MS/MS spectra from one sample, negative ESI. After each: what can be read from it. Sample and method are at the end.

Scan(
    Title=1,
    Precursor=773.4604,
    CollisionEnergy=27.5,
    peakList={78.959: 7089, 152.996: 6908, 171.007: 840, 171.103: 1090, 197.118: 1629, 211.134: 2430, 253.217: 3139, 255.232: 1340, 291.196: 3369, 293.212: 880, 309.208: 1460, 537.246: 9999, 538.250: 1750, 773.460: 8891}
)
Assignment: Ion formula C40H70O12P-; adduct and structure open.
Assigned peaks: 78.959 = O3P-; 152.996 = C3H6O5P-; 171.007 = C3H8O6P-; 171.103 = C9H15O3-; 197.118 = C11H17O3-; 211.134 = C12H19O3-; 253.217 = C16H29O2-; 255.232 = C16H31O2-; 291.196 = C18H27O3-; 293.212 = C18H29O3-; 309.208 = C18H29O4-; 773.460 = precursor

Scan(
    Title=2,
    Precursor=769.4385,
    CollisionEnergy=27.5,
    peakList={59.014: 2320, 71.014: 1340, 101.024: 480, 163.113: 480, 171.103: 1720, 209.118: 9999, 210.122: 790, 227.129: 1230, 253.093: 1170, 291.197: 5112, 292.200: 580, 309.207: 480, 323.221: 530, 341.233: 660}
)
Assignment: A weak lead: MGDG 31:5;O4, C40H66O14, [M-H]-.
Assigned peaks: 59.014 = C2H3O2-; 71.014 = C3H3O2-; 101.024 = C4H5O3-; 163.113 = C11H15O-; 171.103 = C9H15O3-; 209.118 = C12H17O3-; 227.129 = C12H19O4-; 253.093 = C9H17O8-; 291.197 = C18H27O3-; 309.207 = C18H29O4-

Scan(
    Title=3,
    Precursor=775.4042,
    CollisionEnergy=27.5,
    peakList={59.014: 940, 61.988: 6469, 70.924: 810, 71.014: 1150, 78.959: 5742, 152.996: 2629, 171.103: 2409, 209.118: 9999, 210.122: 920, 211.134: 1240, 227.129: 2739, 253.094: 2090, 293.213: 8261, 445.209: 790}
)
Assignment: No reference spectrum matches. No confident formula. By mass alone: 171.103 C9H15O3-, 71.014 C3H3O2-, 59.014 C2H3O2-.

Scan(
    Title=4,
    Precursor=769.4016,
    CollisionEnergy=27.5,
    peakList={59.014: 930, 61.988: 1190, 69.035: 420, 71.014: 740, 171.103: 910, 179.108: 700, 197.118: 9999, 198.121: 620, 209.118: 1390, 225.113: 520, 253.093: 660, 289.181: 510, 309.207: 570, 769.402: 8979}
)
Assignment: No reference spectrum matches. No confident formula. By mass alone: 171.103 C9H15O3-, 71.014 C3H3O2-, 59.014 C2H3O2-.

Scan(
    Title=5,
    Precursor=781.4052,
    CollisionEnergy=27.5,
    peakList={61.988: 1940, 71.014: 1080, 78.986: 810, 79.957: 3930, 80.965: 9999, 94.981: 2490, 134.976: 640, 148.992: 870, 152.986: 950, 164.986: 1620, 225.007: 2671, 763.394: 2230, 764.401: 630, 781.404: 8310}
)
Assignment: Tentative composition C37H65O15S-.
Assigned peaks: 71.014 = C3H3O2-; 78.986 = CH3O2S-; 80.965 = HO3S-; 94.981 = CH3O3S-; 134.976 = C3H3O4S-; 148.992 = C4H5O4S-; 152.986 = C3H5O5S-; 164.986 = C4H5O5S-; 225.007 = C6H9O7S-; 763.394 = C37H63O14S-; 781.404 = precursor

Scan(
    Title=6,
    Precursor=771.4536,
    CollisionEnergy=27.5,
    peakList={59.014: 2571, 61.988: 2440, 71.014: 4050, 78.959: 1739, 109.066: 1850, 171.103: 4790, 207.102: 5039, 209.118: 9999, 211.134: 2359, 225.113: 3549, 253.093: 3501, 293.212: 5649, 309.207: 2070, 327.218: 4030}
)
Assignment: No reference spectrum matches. No confident formula. By mass alone: 171.103 C9H15O3-, 109.066 C7H9O-, 71.014 C3H3O2-, 59.014 C2H3O2-.

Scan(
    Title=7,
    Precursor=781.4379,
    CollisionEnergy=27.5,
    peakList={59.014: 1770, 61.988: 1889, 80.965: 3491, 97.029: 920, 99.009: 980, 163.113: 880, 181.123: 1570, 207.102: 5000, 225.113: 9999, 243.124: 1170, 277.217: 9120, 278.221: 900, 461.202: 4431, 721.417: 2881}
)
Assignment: Tentative composition C41H65O14-.
Assigned peaks: 59.014 = C2H3O2-; 97.029 = C5H5O2-; 99.009 = C4H3O3-; 163.113 = C11H15O-; 181.123 = C11H17O2-; 207.102 = C12H15O3-; 225.113 = C12H17O4-; 243.124 = C12H19O5-; 277.217 = C18H29O2-; 461.202 = C21H33O11-; 721.417 = C39H61O12-

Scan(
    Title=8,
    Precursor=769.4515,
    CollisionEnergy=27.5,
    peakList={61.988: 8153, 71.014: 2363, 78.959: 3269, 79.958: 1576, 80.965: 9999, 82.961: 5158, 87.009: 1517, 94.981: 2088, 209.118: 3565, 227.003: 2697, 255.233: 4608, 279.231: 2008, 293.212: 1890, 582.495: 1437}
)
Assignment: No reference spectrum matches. No confident formula. By mass alone: 87.009 C3H3O3-, 71.014 C3H3O2-.

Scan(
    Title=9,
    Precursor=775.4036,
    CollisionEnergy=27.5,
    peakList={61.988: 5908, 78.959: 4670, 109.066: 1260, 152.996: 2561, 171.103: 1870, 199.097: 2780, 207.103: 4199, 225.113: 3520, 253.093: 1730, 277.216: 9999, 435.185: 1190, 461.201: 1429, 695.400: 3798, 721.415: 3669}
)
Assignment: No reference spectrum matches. No confident formula. By mass alone: 171.103 C9H15O3-, 109.066 C7H9O-.

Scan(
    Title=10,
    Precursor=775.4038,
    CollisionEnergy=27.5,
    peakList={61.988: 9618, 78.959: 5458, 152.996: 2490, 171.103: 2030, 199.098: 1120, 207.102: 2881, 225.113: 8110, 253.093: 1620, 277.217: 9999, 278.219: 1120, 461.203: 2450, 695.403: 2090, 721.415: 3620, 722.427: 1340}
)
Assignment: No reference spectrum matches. No confident formula. By mass alone: 171.103 C9H15O3-.

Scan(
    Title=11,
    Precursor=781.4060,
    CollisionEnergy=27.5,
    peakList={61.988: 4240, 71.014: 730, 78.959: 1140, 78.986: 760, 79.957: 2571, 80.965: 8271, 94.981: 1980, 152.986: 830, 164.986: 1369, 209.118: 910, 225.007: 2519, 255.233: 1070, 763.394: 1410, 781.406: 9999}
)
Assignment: Tentative composition C37H65O15S-.
Assigned peaks: 71.014 = C3H3O2-; 78.986 = CH3O2S-; 80.965 = HO3S-; 94.981 = CH3O3S-; 152.986 = C3H5O5S-; 164.986 = C4H5O5S-; 209.118 = C12H17O3-; 225.007 = C6H9O7S-; 255.233 = C16H31O2-; 763.394 = C37H63O14S-; 781.406 = precursor

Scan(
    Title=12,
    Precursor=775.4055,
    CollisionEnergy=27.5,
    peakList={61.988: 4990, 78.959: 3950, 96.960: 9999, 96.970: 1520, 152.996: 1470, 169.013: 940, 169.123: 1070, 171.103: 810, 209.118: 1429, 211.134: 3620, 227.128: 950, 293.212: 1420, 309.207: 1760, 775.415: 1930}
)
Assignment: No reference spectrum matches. No confident formula. By mass alone: 171.103 C9H15O3-.

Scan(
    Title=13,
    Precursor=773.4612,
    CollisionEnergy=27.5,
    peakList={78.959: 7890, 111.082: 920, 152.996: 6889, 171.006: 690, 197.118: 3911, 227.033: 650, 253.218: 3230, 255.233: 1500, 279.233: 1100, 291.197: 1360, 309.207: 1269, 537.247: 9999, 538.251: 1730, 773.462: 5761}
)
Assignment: Tentative composition C40H70O12P-.
Assigned peaks: 78.959 = O3P-; 111.082 = C7H11O-; 152.996 = C3H6O5P-; 171.006 = C3H8O6P-; 197.118 = C11H17O3-; 227.033 = C6H12O7P-; 253.218 = C16H29O2-; 255.233 = C16H31O2-; 279.233 = C18H31O2-; 291.197 = C18H27O3-; 309.207 = C18H29O4-; 537.247 = C24H42O11P-; 773.462 = precursor

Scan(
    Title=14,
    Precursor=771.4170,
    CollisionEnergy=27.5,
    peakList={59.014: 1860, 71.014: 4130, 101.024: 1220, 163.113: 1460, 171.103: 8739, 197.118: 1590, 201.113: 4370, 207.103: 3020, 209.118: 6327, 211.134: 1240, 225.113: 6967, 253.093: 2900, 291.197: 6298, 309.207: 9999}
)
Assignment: Tentative composition C39H63O15-.
Assigned peaks: 59.014 = C2H3O2-; 71.014 = C3H3O2-; 101.024 = C4H5O3-; 163.113 = C11H15O-; 171.103 = C9H15O3-; 197.118 = C11H17O3-; 201.113 = C10H17O4-; 207.103 = C12H15O3-; 209.118 = C12H17O3-; 211.134 = C12H19O3-; 225.113 = C12H17O4-; 253.093 = C9H17O8-; 291.197 = C18H27O3-; 309.207 = C18H29O4-

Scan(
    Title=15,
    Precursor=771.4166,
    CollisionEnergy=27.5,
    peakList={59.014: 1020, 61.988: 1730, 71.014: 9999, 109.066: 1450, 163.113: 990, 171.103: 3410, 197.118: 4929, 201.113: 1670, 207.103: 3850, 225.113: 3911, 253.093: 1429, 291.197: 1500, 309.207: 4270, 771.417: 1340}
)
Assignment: Tentative composition C39H63O15-.
Assigned peaks: 59.014 = C2H3O2-; 71.014 = C3H3O2-; 109.066 = C7H9O-; 163.113 = C11H15O-; 171.103 = C9H15O3-; 197.118 = C11H17O3-; 201.113 = C10H17O4-; 207.103 = C12H15O3-; 225.113 = C12H17O4-; 253.093 = C9H17O8-; 291.197 = C18H27O3-; 309.207 = C18H29O4-; 771.417 = precursor

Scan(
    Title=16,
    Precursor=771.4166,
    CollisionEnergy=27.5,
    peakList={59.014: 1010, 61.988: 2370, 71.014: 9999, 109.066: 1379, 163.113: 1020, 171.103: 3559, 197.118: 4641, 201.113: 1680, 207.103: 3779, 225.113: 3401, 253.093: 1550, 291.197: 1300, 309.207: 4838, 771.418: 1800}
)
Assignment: Tentative composition C39H63O15-.
Assigned peaks: 59.014 = C2H3O2-; 71.014 = C3H3O2-; 109.066 = C7H9O-; 163.113 = C11H15O-; 171.103 = C9H15O3-; 197.118 = C11H17O3-; 201.113 = C10H17O4-; 207.103 = C12H15O3-; 225.113 = C12H17O4-; 253.093 = C9H17O8-; 291.197 = C18H27O3-; 309.207 = C18H29O4-; 771.418 = precursor

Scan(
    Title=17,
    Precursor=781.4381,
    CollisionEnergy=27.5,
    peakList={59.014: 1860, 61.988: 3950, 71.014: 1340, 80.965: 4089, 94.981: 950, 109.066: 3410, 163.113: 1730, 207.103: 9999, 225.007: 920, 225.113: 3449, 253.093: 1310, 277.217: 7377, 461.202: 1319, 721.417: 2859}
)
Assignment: Tentative composition C41H65O14-.
Assigned peaks: 59.014 = C2H3O2-; 71.014 = C3H3O2-; 109.066 = C7H9O-; 163.113 = C11H15O-; 207.103 = C12H15O3-; 225.113 = C12H17O4-; 253.093 = C9H17O8-; 277.217 = C18H29O2-; 721.417 = C39H61O12-

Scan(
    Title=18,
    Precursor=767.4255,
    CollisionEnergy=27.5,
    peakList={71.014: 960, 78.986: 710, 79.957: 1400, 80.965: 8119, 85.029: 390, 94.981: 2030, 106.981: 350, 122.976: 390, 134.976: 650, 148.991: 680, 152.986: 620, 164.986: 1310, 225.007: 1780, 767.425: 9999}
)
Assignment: A weak lead: SQDG 28:1;O2, C37H68O14S, [M-H]-.
Assigned peaks: 71.014 = C3H3O2-; 78.986 = CH3O2S-; 80.965 = HO3S-; 85.029 = C4H5O2-; 94.981 = CH3O3S-; 106.981 = C2H3O3S-; 122.976 = C2H3O4S-; 134.976 = C3H3O4S-; 148.991 = C4H5O4S-; 152.986 = C3H5O5S-; 164.986 = C4H5O5S-; 225.007 = C6H9O7S-; 767.425 = precursor

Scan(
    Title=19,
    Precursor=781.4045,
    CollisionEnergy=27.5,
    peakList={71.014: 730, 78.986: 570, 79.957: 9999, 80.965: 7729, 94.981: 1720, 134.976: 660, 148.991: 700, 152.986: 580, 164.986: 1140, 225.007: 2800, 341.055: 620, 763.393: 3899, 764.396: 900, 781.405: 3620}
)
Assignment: Likely formula C37H66O15S ([M-H]-, ion C37H65O15S-).
Assigned peaks: 71.014 = C3H3O2-; 78.986 = CH3O2S-; 80.965 = HO3S-; 94.981 = CH3O3S-; 134.976 = C3H3O4S-; 148.991 = C4H5O4S-; 152.986 = C3H5O5S-; 164.986 = C4H5O5S-; 225.007 = C6H9O7S-; 341.055 = C11H17O10S-; 763.393 = C37H63O14S-; 781.405 = precursor

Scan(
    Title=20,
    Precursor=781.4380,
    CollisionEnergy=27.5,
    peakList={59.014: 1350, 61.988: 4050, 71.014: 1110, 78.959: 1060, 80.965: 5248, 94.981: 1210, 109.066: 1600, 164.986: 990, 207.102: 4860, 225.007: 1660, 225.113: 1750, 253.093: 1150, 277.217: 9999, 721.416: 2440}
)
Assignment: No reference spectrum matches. No confident formula. Mass differences fit C2H4O2 to 721.416. By mass alone: 109.066 C7H9O-, 71.014 C3H3O2-, 59.014 C2H3O2-.

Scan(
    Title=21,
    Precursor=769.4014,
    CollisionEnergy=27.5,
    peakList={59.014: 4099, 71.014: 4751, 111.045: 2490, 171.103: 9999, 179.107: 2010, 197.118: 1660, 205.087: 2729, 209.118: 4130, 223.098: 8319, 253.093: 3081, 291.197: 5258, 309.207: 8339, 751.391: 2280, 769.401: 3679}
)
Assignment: Tentative composition C39H61O15-.
Assigned peaks: 59.014 = C2H3O2-; 71.014 = C3H3O2-; 111.045 = C6H7O2-; 171.103 = C9H15O3-; 179.107 = C11H15O2-; 197.118 = C11H17O3-; 205.087 = C12H13O3-; 209.118 = C12H17O3-; 223.098 = C12H15O4-; 253.093 = C9H17O8-; 291.197 = C18H27O3-; 309.207 = C18H29O4-; 751.391 = C39H59O14-; 769.401 = precursor

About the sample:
Organism listed for the study: Toxicodendron succedaneum
Mass spectrometer: Q Exactive
Study: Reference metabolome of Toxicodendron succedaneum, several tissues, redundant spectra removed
